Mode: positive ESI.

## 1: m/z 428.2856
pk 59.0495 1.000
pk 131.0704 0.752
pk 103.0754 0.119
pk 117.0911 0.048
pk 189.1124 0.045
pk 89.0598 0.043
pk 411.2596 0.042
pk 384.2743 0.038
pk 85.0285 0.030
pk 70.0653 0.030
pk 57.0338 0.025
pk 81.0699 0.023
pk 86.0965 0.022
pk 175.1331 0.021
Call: Likely formula C19H38O9 ([M+NH4]+, ion C19H42NO9+). RT = 152 s.
Annotated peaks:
  59.0495: C3H7O+
  89.0598: C4H9O2+
  103.0754: C5H11O2+
  117.0911: C6H13O2+
  131.0704: C6H11O3+
  189.1124: C9H17O4+
  411.2596: C19H39O9+ (loss of NH3)

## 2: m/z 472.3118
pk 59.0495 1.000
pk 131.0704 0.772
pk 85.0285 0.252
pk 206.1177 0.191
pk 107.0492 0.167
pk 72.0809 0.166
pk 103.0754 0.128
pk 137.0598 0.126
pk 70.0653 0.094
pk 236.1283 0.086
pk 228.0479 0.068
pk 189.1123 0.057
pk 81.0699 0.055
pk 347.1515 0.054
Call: Tentative formulas, best first: C21H46NO10+ (97% of fragment height). If C21H46NO10+: assigned ions: 236.1283 C13H18NO3+, 206.1177 C12H16NO2+, 189.1123 C9H17O4+, 137.0598 C8H9O2+, 131.0704 C6H11O3+, 107.0492 C7H7O+, 103.0754 C5H11O2+, 85.0285 C4H5O2+, 81.0699 C6H9+, 59.0495 C3H7O+. RT = 153 s

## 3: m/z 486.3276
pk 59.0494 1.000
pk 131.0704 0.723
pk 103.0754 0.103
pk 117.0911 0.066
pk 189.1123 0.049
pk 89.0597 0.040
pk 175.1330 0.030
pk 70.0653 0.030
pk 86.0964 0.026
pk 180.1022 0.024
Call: Tentative formulas, best first: C22H48NO10+ (100% of fragment height). Top candidate: [M+NH4]+ of C22H44O10. If C22H48NO10+: assigned ions: 189.1123 C9H17O4+, 131.0704 C6H11O3+, 117.0911 C6H13O2+, 103.0754 C5H11O2+, 89.0597 C4H9O2+, 59.0494 C3H7O+. RT = 156 s

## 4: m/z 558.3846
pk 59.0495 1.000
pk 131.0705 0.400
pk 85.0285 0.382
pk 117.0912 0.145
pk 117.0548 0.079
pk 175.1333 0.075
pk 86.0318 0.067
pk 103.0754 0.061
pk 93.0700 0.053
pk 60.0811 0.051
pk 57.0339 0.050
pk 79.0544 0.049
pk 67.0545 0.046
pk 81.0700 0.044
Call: Likely formula C26H52O11 ([M+NH4]+, ion C26H56NO11+). This scan alone may not settle the call. RT = 164 s.
Annotated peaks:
  57.0339: C3H5O+
  59.0495: C3H7O+
  67.0545: C5H7+
  79.0544: C6H7+
  81.0700: C6H9+
  85.0285: C4H5O2+
  93.0700: C7H9+
  103.0754: C5H11O2+
  117.0548: C5H9O3+
  117.0912: C6H13O2+
  131.0705: C6H11O3+
  175.1333: C9H19O3+

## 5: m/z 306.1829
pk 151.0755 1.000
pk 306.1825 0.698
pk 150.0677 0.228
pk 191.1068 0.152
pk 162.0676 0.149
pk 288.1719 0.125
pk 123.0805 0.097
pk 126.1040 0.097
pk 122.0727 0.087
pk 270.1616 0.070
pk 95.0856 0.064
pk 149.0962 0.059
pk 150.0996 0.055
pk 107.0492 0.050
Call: Ion formula probably C19H25NNaO+. This ion alone may not settle the call. Some main peaks are unassigned, so the spectrum may be mixed. RT = 169 s

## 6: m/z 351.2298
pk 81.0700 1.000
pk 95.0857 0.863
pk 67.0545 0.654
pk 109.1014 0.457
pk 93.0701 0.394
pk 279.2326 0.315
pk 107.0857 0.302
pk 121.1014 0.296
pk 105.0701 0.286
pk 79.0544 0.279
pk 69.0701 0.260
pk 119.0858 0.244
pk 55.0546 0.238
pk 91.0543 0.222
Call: Small ions: 121.1014 C9H13+, 119.0858 C9H11+, 109.1014 C8H13+, 107.0857 C8H11+, 105.0701 C8H9+, 95.0857 C7H11+, 93.0701 C7H9+, 91.0543 C7H7+, 81.0700 C6H9+, 79.0544 C6H7+, 69.0701 C5H9+, 67.0545 C5H7+, 55.0546 C4H7+. Possible markers: 91.0543 (benzyl or tropylium). Tentative formulas, best first: C17H36O5P+ (95% of fragment height); C22H32NaO2+ (100% of fragment height). RT = 169 s

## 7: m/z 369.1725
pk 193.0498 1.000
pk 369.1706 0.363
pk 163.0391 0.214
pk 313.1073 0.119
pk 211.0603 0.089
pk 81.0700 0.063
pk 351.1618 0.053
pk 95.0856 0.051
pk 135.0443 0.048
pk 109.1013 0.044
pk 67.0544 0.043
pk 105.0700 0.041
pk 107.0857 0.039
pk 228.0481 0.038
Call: Tentative formulas, best first: C19H29O5S+ (90% of fragment height). If C19H29O5S+: peaks explained: 351.1618 C19H27O4S+, 211.0603 C10H11O5+, 193.0498 C10H9O4+, 163.0391 C9H7O3+, 135.0443 C8H7O2+, 109.1013 C8H13+, 105.0700 C8H9+, 95.0856 C7H11+, 81.0700 C6H9+, 67.0544 C5H7+. RT = 170 s

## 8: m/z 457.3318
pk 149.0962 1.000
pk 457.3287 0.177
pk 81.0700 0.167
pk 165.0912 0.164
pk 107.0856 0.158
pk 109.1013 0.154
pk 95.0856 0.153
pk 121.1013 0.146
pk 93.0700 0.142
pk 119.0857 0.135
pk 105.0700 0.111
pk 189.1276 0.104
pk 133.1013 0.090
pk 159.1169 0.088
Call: Ion formula C29H45O4+; adduct and structure open. Likely class: Prenol lipids. This scan alone may not settle the call. RT = 174 s.
Annotated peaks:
  81.0700: C6H9+
  93.0700: C7H9+
  95.0856: C7H11+
  105.0700: C8H9+
  107.0856: C8H11+
  109.1013: C8H13+
  119.0857: C9H11+
  121.1013: C9H13+
  133.1013: C10H13+
  149.0962: C10H13O+
  159.1169: C12H15+
  165.0912: C10H13O2+
  189.1276: C13H17O+
  457.3287: C29H45O4+ precursor

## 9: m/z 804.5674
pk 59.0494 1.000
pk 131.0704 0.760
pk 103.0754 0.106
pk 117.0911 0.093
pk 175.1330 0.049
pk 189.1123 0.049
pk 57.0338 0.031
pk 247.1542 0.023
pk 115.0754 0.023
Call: Ion formula probably C39H82NO15+. RT = 177 s.
Ranked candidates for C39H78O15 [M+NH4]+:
  11% CC(O)COC(C)COC(C)COC(C)COC(C)COC(C)COC(C)COC(C)COC(C)COC(C)COC(C)COC(C)COC(C)C(=O)O (in silico)
  6% CC(O)COC(C)COC(C)COC(C)COC(C)COC(C)COC(C)COC(C)COC(C)COC(C)COC(C)COC(C)COCCC(=O)O
  83% other
Annotated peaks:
  59.0494: C3H7O+
  103.0754: C5H11O2+
  117.0911: C6H13O2+
  131.0704: C6H11O3+
  175.1330: C9H19O3+
  189.1123: C9H17O4+

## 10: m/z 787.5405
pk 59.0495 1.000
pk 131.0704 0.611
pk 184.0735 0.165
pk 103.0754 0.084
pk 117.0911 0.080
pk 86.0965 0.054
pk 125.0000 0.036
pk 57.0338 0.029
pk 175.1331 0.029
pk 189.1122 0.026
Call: Small ions: 131.0704 C6H11O3+, 117.0911 C6H13O2+, 103.0754 C5H11O2+, 86.0965 C5H12N+, 59.0495 C3H7O+. RT = 177 s

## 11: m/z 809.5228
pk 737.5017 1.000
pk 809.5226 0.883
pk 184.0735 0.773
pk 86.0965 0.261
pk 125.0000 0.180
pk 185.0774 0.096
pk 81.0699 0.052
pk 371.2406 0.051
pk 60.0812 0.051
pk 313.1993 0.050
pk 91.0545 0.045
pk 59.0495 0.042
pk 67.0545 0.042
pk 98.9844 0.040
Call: Small ions: 86.0965 C5H12N+, 81.0699 C6H9+, 60.0812 C3H10N+. RT = 178 s

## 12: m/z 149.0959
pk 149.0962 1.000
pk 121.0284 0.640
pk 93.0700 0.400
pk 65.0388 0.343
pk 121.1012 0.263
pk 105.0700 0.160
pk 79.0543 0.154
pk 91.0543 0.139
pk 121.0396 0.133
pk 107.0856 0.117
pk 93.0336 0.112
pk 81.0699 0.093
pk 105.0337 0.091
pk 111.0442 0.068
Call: Ion formula C10H13O+; adduct and structure open. RT = 184 s.
Annotated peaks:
  65.0388: C5H5+ (loss of C5H8O)
  79.0543: C6H7+ (loss of C4H6O)
  81.0699: C6H9+ (loss of C4H4O)
  91.0543: C7H7+ (loss of C3H6O)
  93.0336: C6H5O+ (loss of C4H8)
  93.0700: C7H9+ (loss of C3H4O)
  105.0337: C7H5O+ (loss of C3H8)
  105.0700: C8H9+ (loss of C2H4O)
  107.0856: C8H11+ (loss of C2H2O)
  121.1012: C9H13+ (loss of CO)
  149.0962: C10H13O+ precursor

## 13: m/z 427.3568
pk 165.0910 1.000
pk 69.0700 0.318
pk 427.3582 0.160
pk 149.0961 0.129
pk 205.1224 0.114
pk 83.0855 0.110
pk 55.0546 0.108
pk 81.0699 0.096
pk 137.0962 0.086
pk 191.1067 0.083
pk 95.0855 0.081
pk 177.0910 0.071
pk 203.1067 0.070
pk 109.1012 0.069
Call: Likely formula C29H46O2 ([M+H]+, ion C29H47O2+). Likely class: Prenol lipids. RT = 196 s.
Ranked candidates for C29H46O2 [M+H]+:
  49% CC(C)=CCCC(C)=CCCC(C)CCCC1(C)CCc2c(C)c(O)c(C)c(C)c2O1
  51% other
Annotated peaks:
  55.0546: C4H7+
  69.0700: C5H9+
  81.0699: C6H9+
  83.0855: C6H11+
  95.0855: C7H11+
  109.1012: C8H13+
  137.0962: C9H13O+
  149.0961: C10H13O+
  165.0910: C10H13O2+
  177.0910: C11H13O2+
  191.1067: C12H15O2+
  203.1067: C13H15O2+
  205.1224: C13H17O2+
  427.3582: C29H47O2+ precursor

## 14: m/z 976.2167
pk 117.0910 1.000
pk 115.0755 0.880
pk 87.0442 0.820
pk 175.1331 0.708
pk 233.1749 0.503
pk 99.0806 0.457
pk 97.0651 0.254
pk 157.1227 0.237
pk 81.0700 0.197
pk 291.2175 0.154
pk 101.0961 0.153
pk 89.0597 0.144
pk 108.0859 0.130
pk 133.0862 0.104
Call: Small ions: 157.1227 C9H17O2+, 133.0862 C6H13O3+, 117.0910 C6H13O2+, 115.0755 C6H11O2+, 101.0961 C6H13O+, 99.0806 C6H11O+, 97.0651 C6H9O+, 89.0597 C4H9O2+, 87.0442 C4H7O2+, 81.0700 C6H9+. RT = 249 s

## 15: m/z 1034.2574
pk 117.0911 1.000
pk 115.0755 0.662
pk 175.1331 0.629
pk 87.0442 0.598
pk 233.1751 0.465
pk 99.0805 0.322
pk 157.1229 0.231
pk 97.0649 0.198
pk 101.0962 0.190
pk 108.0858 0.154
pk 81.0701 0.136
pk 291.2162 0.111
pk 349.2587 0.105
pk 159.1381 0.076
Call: Small ions: 159.1381 C9H19O2+, 157.1229 C9H17O2+, 117.0911 C6H13O2+, 115.0755 C6H11O2+, 101.0962 C6H13O+, 99.0805 C6H11O+, 97.0649 C6H9O+, 87.0442 C4H7O2+, 81.0701 C6H9+. RT = 253 s

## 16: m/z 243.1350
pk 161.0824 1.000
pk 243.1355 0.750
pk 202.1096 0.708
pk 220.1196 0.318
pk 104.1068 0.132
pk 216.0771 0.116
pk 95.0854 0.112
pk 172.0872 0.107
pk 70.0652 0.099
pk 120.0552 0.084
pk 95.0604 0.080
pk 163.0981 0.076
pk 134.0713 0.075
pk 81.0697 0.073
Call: Ion formula probably C12H15N6+. RT = 265 s.
Annotated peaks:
  70.0652: C4H8N+ (loss of C8H7N5)
  81.0697: C6H9+ (loss of C6H6N6)
  95.0604: C5H7N2+ (loss of C7H8N4)
  95.0854: C7H11+ (loss of C5H4N6)
  120.0552: C6H6N3+ (loss of C6H9N3)
  134.0713: C7H8N3+ (loss of C5H7N3)
  161.0824: C8H9N4+ (loss of C4H6N2)
  163.0981: C8H11N4+ (loss of C4H4N2)
  172.0872: C10H10N3+ (loss of C2H5N3)
  202.1096: C10H12N5+ (loss of C2H3N)
  243.1355: C12H15N6+ precursor

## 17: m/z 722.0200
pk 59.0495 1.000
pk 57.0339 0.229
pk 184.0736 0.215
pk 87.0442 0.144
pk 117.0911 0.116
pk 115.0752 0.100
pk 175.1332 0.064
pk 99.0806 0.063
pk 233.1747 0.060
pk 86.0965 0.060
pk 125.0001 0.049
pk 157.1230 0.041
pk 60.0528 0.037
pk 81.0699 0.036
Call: Small ions: 117.0911 C6H13O2+, 115.0752 C6H11O2+, 99.0806 C6H11O+, 87.0442 C4H7O2+, 86.0965 C5H12N+, 59.0495 C3H7O+, 57.0339 C3H5O+. RT = 282 s

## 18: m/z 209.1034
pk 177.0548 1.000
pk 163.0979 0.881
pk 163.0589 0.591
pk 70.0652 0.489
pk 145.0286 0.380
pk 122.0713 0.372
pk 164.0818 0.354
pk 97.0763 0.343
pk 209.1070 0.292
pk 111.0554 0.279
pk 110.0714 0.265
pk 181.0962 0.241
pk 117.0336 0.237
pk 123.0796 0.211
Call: Ion formula C9H13N4O2+; adduct and structure open. RT = 294 s.
Ranked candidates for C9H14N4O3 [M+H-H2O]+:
  22% Carnosine, NCCC(=O)NC(Cc1cnc[nH]1)C(=O)O
  78% other
Annotated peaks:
  70.0652: C4H8N+ (loss of C5H5N3O2)
  97.0763: C5H9N2+ (loss of C4H4N2O2)
  110.0714: C5H8N3+ (loss of C4H5NO2)
  111.0554: C5H7N2O+ (loss of C4H6N2O)
  122.0713: C6H8N3+ (loss of C3H5NO2)
  163.0979: C8H11N4+ (loss of CH2O2)
  164.0818: C8H10N3O+ (loss of CH3NO)

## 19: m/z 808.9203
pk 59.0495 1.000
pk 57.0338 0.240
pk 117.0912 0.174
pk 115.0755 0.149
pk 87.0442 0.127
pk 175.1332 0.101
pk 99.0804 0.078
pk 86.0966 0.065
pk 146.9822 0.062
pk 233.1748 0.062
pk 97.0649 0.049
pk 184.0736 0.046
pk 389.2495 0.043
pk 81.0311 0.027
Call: Small ions: 117.0912 C6H13O2+, 115.0755 C6H11O2+, 99.0804 C6H11O+, 87.0442 C4H7O2+, 86.0966 C5H12N+, 59.0495 C3H7O+, 57.0338 C3H5O+. RT = 301 s

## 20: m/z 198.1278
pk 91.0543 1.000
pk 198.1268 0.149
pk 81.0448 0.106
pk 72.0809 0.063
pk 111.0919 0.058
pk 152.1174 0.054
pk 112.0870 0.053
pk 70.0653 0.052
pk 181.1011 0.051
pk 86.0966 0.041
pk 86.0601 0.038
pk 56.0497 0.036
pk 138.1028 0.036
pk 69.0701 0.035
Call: Ion formula probably C14H16N+. This spectrum alone may not be enough to confirm it. RT = 305 s.
Annotated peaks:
  70.0653: C4H8N+ (loss of C10H8)
  72.0809: C4H10N+ (loss of C10H6)
  91.0543: C7H7+ (loss of C7H9N)
  181.1011: C14H13+ (loss of NH3)
  198.1268: C14H16N+ precursor

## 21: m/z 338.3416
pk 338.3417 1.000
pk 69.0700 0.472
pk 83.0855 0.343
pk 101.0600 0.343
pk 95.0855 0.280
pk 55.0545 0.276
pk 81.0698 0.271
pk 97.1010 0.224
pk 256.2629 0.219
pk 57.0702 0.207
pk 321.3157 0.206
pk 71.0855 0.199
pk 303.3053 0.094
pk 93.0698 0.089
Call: A weak lead: FA 22:1 amide, C22H43NO, [M+H]+. RT = 324 s.
Annotated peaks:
  55.0545: C4H7+
  57.0702: C4H9+
  69.0700: C5H9+
  71.0855: C5H11+
  81.0698: C6H9+
  83.0855: C6H11+
  93.0698: C7H9+
  95.0855: C7H11+
  97.1010: C7H13+
  256.2629: C16H34NO+ (loss of C6H10)
  303.3053: C22H39+ (loss of H2O + NH3)
  321.3157: C22H41O+ (loss of NH3)
  338.3417: C22H44NO+ precursor

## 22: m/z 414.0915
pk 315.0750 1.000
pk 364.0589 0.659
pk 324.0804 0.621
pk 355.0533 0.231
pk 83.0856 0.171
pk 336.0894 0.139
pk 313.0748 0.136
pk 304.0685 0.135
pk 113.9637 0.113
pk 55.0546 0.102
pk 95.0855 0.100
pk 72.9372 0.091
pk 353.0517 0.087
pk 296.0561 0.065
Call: Reads as iron adduct ion (FeC16H26N2O5S+). RT = 353 s

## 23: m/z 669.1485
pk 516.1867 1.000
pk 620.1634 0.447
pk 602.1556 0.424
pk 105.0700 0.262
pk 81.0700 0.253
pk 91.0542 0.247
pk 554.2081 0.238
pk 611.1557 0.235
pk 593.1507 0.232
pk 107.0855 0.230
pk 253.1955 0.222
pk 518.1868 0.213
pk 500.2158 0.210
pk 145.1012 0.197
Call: Small ions: 145.1012 C11H13+, 107.0855 C8H11+, 105.0700 C8H9+, 91.0542 C7H7+, 81.0700 C6H9+. Possible markers: 91.0542 (benzyl or tropylium). RT = 353 s

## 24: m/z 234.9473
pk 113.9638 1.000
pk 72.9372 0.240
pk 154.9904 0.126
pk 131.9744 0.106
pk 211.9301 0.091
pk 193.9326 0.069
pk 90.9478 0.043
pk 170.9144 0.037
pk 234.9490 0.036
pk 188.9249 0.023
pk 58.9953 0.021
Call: Likely inorganic or metal-containing ion. RT = 367 s

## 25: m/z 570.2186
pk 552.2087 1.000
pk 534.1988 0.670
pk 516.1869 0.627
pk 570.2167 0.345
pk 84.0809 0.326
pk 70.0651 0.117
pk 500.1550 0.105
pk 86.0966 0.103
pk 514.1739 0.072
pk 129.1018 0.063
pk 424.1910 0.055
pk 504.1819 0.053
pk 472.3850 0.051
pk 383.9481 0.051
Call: Neutral losses: H2O to 552.2087, 2 H2O to 534.1988, 3 H2O to 516.1869. Small ions: 86.0966 C5H12N+, 84.0809 C5H10N+, 70.0651 C4H8N+. Possible markers: 84.0809 (lysine or pipecolate immonium). RT = 376 s

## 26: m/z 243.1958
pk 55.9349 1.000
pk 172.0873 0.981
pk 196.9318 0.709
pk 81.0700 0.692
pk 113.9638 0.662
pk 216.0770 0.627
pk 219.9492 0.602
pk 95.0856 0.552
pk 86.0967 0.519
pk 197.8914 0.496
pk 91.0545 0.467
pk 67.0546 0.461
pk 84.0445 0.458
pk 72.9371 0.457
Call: Small ions: 95.0856 C7H11+, 81.0700 C6H9+, 67.0546 C5H7+. RT = 388 s

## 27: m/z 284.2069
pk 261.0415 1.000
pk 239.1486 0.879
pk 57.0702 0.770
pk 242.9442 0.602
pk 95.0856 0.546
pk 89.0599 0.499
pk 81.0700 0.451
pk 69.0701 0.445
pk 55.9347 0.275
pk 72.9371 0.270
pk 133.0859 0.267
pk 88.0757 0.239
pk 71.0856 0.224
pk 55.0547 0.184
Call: Ion formula probably C12H30NO6+. This spectrum alone may not be enough to confirm it. RT = 398 s.
Annotated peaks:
  55.0547: C4H7+
  57.0702: C4H9+
  69.0701: C5H9+
  71.0856: C5H11+
  81.0700: C6H9+
  89.0599: C4H9O2+ (loss of C8H21NO4)
  95.0856: C7H11+ (loss of C5H19NO6)
  133.0859: C6H13O3+ (loss of C6H17NO3)
  239.1486: C10H23O6+ (loss of C2H7N)

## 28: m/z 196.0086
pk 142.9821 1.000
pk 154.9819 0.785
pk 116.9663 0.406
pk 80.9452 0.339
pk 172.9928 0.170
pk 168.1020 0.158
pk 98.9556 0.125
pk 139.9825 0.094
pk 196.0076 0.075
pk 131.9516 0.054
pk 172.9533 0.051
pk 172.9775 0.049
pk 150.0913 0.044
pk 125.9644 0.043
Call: Likely inorganic or metal-containing ion. RT = 450 s

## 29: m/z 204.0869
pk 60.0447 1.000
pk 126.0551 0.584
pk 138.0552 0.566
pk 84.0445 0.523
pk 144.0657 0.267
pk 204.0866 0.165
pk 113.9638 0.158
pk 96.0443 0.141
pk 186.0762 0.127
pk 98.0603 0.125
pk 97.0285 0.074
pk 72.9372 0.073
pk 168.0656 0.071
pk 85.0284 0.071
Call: Likely N-acetylglucosamine, CC(=O)NC1C(O)OC(CO)C(O)C1O or a close isomer (C8H15NO6, [M+H-H2O]+). Likely class: Organooxygen compounds. RT = 450 s.
Ranked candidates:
  47% N-acetylglucosamine, CC(=O)NC1C(O)OC(CO)C(O)C1O as [M+H-H2O]+
  10% N-Acetyl-glucopyranosylamine, CC(=O)NC1OC(CO)C(O)C(O)C1O as [M+H-H2O]+
  4% CC1=NC2C(O1)OC(CO)C(O)C2O as [M+H]+
  39% other
Annotated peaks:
  60.0447: C2H6NO+ (loss of C6H8O4)
  84.0445: C4H6NO+ (loss of C4H8O4)
  85.0284: C4H5O2+ (loss of C4H9NO3)
  96.0443: C5H6NO+ (loss of C3H8O4)
  97.0285: C5H5O2+ (loss of C3H9NO3)
  98.0603: C5H8NO+ (loss of C3H6O4)
  126.0551: C6H8NO2+ (loss of C2H6O3)
  138.0552: C7H8NO2+ (loss of CH6O3)
  144.0657: C6H10NO3+ (loss of C2H4O2)
  168.0656: C8H10NO3+ (loss of 2 H2O)
  186.0762: C8H12NO4+ (loss of H2O)
  204.0866: C8H14NO5+ precursor

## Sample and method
Organism or sample type: Mus musculus
Acquired on: Q Exactive
Material: colon contents
Time: 12 days post infection
Method: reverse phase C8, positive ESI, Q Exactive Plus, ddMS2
Treatment: uninfected control
Data set: Mice GIMap Large-Intestine Positive
